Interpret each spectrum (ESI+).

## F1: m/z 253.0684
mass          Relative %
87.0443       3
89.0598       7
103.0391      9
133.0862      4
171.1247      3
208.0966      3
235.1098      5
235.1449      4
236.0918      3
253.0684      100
The ion is C10H14NaO6+. Another ion of the same compound would help confirm this. It comes off at 2.6 min.

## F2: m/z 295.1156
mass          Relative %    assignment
189.0909      5             C12H13O2+
189.1275      5
203.1070      6             C13H15O2+ loss of H5NaO4
231.1021      6
231.1385      6
249.1118      6
259.1335      5
277.1079      6
277.1446      9
295.1160      100           C13H20NaO6+ (precursor)
The ion is C13H20NaO6+. Another ion of the same compound would help confirm this. It comes off at 5.2 min.

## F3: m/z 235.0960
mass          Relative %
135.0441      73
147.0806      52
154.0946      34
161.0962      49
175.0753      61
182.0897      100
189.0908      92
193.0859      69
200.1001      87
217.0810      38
Precursor loses C2H2O to 193.0859, CH2O2 to 189.0908, C2H4O2 to 175.0753, C2H2O3 to 161.0962. It comes off at 3.9 min.

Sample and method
Source given for the study: environmental samples
MS platform: Q Exactive
Preparation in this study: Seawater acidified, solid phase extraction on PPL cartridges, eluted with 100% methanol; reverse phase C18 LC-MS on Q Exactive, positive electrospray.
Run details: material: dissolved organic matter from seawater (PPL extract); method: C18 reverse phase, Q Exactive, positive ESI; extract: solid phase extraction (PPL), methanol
Data set: Lab ETNP 2017 and 2018
Keywords: DOM, marine metabolomes
Repository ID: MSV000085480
